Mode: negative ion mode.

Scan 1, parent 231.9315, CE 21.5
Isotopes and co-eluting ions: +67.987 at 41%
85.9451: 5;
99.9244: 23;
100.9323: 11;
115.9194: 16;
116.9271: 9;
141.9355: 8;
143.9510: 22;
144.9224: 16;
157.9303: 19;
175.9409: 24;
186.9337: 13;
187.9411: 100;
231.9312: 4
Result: Likely inorganic or metal-containing ion. Observed at 38.3 min.

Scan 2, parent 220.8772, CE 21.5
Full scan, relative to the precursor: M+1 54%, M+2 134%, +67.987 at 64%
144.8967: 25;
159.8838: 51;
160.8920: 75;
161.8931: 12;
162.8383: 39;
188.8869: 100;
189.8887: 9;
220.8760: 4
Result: Likely inorganic or metal-containing ion. Observed at 38.3 min.

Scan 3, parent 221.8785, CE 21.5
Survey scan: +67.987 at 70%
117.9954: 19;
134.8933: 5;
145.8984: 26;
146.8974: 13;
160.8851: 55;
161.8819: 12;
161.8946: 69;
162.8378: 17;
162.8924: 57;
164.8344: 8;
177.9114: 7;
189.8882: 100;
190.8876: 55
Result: Likely inorganic or metal-containing ion. Observed at 38.3 min.

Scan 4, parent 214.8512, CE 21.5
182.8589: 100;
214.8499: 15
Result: Likely inorganic or metal-containing ion. A better scan would help confirm this. The spectrum may be mixed. Observed at 38.3 min.

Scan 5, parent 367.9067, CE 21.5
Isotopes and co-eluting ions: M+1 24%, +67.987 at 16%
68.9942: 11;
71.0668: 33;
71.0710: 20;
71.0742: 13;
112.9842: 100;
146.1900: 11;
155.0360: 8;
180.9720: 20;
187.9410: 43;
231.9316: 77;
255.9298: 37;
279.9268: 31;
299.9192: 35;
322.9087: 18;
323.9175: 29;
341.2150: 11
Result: Likely inorganic or metal-containing ion. Observed at 38.3 min.

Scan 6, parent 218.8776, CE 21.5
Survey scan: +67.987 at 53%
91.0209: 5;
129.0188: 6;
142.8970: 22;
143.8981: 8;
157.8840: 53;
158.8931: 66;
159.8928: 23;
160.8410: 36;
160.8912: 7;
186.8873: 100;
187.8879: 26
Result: Likely inorganic or metal-containing ion. Observed at 38.3 min.

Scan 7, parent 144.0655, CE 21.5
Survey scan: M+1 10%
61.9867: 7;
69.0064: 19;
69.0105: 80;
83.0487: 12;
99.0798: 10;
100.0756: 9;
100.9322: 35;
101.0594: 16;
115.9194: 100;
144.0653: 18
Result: Likely inorganic or metal-containing ion. A better scan would help confirm this. Observed at 38.3 min.

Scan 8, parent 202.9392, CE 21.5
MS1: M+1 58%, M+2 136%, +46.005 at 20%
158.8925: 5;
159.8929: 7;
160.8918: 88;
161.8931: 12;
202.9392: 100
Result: Likely inorganic or metal-containing ion. Observed at 38.4 min.

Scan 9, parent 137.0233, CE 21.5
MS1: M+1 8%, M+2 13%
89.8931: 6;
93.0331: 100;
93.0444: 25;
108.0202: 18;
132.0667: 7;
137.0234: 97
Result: Losses from the precursor: CO2 to 93.0331. No formula scored well. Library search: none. Observed at 38.4 min.

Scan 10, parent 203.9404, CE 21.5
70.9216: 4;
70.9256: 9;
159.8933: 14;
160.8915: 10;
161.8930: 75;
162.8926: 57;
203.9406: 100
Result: Likely inorganic or metal-containing ion. Observed at 38.4 min.

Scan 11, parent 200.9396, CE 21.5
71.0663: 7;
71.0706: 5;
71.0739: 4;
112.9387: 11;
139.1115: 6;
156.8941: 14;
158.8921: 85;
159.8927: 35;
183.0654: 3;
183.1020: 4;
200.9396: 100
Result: Likely inorganic or metal-containing ion. Observed at 38.4 min.

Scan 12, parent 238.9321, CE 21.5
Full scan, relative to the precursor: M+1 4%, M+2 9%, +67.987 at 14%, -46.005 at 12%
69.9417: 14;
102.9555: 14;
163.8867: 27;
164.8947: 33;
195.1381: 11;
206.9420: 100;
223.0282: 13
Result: Likely inorganic or metal-containing ion. Observed at 38.4 min.

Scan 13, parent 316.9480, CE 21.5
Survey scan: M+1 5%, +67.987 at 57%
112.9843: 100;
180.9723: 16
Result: Likely salt cluster ion: C5HO6F6Na2-. Observed at 38.4 min.

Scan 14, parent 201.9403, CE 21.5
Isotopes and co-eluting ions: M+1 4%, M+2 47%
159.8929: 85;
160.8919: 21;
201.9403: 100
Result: Likely inorganic or metal-containing ion. Observed at 38.4 min.

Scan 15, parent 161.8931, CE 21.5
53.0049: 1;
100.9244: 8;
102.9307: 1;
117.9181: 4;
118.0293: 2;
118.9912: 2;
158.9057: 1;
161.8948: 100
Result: Likely inorganic or metal-containing ion. Observed at 38.4 min.

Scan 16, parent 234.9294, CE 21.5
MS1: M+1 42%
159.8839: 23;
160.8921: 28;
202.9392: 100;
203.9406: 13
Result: Likely inorganic or metal-containing ion. Observed at 38.4 min.

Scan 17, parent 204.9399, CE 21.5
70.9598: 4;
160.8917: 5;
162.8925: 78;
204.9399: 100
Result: Likely inorganic or metal-containing ion. Observed at 38.4 min.

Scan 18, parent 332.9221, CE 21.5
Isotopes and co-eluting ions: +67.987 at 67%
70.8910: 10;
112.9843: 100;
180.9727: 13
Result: Likely inorganic or metal-containing ion. Observed at 38.4 min.

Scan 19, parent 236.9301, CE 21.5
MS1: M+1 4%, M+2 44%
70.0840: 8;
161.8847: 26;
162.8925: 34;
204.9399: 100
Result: Likely inorganic or metal-containing ion. Observed at 38.4 min.

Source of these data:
Source: Solanum lycopersicum
Acquired on: Thermo Q Exactive Plus Orbitrap
Run details: material: roots; treatment: control (no waterlogging); extract: isopropanol/chloroform/methanol lipid extraction; method: C30 reversed phase, negative mode; strain: Moneymaker; chromatography: Reversed phase; Thermo Accucore C30 (150 x 2.1mm,2.6um)
Data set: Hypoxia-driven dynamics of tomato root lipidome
